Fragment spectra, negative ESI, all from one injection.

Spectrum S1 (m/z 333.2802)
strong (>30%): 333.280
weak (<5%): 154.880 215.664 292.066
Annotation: Composition C22H37O2-; not identified further. This scan alone may not settle the call. tR 3.0 min. CE 30.

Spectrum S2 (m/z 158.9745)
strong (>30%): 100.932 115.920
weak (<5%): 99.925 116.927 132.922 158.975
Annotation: Reads as inorganic or metal-containing ion. tR 3.1 min. CE 30.

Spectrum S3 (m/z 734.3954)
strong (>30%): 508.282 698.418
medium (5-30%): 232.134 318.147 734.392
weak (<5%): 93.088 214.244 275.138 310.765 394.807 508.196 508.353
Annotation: Likely Antioxidant TH-1790, Cc1cc(C(C)(C)C)c(O)c(C)c1Cn1c(=O)n(Cc2c(C)cc(C(C)(C)C)c(O)c2C)c(=O)n(Cc2c(C)cc(C(C)(C)C)c(O)c2C)c1=O or a close isomer (C42H57N3O6, [M+Cl]-). Class: Benzene and substituted derivatives. tR 3.2 min. CE 30.
Candidates for C42H57N3O6 [M+Cl]-, with the chance of each: 0.36 Antioxidant TH-1790, Cc1cc(C(C)(C)C)c(O)c(C)c1Cn1c(=O)n(Cc2c(C)cc(C(C)(C)C)c(O)c2C)c(=O)n(Cc2c(C)cc(C(C)(C)C)c(O)c2C)c1=O; 0.10 CCCCc1cc(C)c(Cn2c(=O)n(Cc3c(C)cc(CCCC)c(O)c3C)c(=O)n(Cc3c(C)cc(CCCC)c(O)c3C)c2=O)c(C)c1O; 0.10 Cc1c(O)cc(C(C)(C)C)c(C)c1Cn1c(=O)n(Cc2c(C)c(O)cc(C(C)(C)C)c2C)c(=O)n(Cc2c(C)c(O)cc(C(C)(C)C)c2C)c1=O; 0.05 CCC(C)c1cc(C)c(Cn2c(=O)n(Cc3c(C)cc(C(C)CC)c(O)c3C)c(=O)n(Cc3c(C)cc(C(C)CC)c(O)c3C)c2=O)c(C)c1O; 0.05 CC(C)c1cc(Cn2c(=O)n(Cc3cc(C(C)C)c(O)c(C(C)C)c3)c(=O)n(Cc3cc(C(C)C)c(O)c(C(C)C)c3)c2=O)cc(C(C)C)c1O; 0.34 other
Peak formulas, by exact mass: m/z 232.134 C14H18NO2-; m/z 318.147 C15H25ClNO4-; m/z 698.418 C42H56N3O6- (HCl lost); m/z 734.392 C42H57ClN3O6- (precursor)

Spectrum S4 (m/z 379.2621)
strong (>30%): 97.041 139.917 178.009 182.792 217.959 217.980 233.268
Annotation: Tentative composition C24H36NaO2-. Another ion of the same compound would help confirm this. Much of the strong signal is not assigned to this ion. tR 3.0 min. CE 30.

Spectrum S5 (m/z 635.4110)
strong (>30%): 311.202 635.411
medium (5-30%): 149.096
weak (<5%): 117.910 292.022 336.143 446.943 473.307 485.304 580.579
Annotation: Tentatively CC(C)(C)c1ccc(O)c(Cc2cc(C(C)(C)C)cc(Cc3cc(C(C)(C)C)cc(Cc4cc(C(C)(C)C)ccc4O)c3O)c2O)c1 or a related isomer (C43H56O4, [M-H]-). Class: Benzene and substituted derivatives. tR 3.5 min. CE 30.
Candidates for C43H56O4 [M-H]-, with the chance of each: 0.41 CC(C)(C)c1ccc(O)c(Cc2cc(C(C)(C)C)cc(Cc3cc(C(C)(C)C)cc(Cc4cc(C(C)(C)C)ccc4O)c3O)c2O)c1; 0.08 CC(C)(C)c1cc(Cc2ccc(O)c(C(C)(C)C)c2)c(O)c(Cc2cc(C(C)(C)C)cc(Cc3ccc(O)c(C(C)(C)C)c3)c2O)c1; 0.04 CC(C)(C)c1cc(Cc2cc(Cc3cc(Cc4ccc(O)c(C(C)(C)C)c4)cc(C(C)(C)C)c3O)c(O)c(C(C)(C)C)c2)ccc1O; 0.47 other
Peak formulas, by exact mass: m/z 311.202 C21H27O2-; m/z 473.307 C32H41O3- (C11H14O lost); m/z 635.411 C43H55O4- (precursor)

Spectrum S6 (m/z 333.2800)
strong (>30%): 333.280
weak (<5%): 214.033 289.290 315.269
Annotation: C22H37O2-; most likely C22H38O2 as [M-H]-. No structure assigned. Class: Fatty Acyls. tR 3.0 min. CE 30.
Peak formulas, by exact mass: m/z 289.290 C21H37- (CO2 lost); m/z 315.269 C22H35O- (H2O lost); m/z 333.280 C22H37O2- (precursor)

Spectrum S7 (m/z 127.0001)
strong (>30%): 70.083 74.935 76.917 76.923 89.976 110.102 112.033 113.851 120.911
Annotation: Reads as inorganic or metal-containing ion. tR 3.1 min. CE 30.

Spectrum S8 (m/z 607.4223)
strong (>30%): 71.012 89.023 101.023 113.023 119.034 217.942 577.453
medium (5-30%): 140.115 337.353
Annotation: Tentative composition C35H59O8-. This scan alone may not settle the call. tR 3.5 min. CE 30.

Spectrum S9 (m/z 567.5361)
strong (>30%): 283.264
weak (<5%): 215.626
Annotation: Composition C36H71O4-; not identified further. This scan alone may not settle the call. tR 3.1 min. CE 30.
Peak formulas, by exact mass: m/z 283.264 C18H35O2-

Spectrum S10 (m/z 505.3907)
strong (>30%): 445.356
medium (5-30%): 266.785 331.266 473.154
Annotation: Tentative composition C31H53O5-. Much of the strong signal is not assigned to this ion. tR 3.6 min. CE 30.

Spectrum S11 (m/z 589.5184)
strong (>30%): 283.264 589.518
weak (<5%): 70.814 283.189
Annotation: Composition C36H70NaO4-; not identified further. Another ion of the same compound would help confirm this. tR 3.1 min. CE 30.
Peak formulas, by exact mass: m/z 283.264 C18H35O2-; m/z 589.518 C36H70NaO4- (precursor)

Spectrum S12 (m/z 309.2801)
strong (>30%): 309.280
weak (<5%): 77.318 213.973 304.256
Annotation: Tentative composition C20H37O2-. This scan alone may not settle the call. tR 3.3 min. CE 30.

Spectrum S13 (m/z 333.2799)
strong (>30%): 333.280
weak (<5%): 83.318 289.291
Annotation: Composition C22H37O2-; not identified further. This scan alone may not settle the call. tR 3.0 min. CE 30.

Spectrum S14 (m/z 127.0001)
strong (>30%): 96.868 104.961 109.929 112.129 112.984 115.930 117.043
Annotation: Reads as inorganic or metal-containing ion. tR 3.5 min. CE 30.

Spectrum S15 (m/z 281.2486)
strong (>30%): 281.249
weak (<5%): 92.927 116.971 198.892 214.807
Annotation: Reads as inorganic or metal-containing ion. This scan alone may not settle the call. tR 3.1 min. CE 30.

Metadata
Organism: Homo sapiens
Acquired on: Thermo Q Exactive HF hybrid Orbitrap
Time: 12 days
Treatment: fatty acid supplementation
Material: iPSC-derived cardiomyocytes
Method: reversed phase C18, negative mode
Mass range: lowmz
Genotype: HADHA mutant
Study: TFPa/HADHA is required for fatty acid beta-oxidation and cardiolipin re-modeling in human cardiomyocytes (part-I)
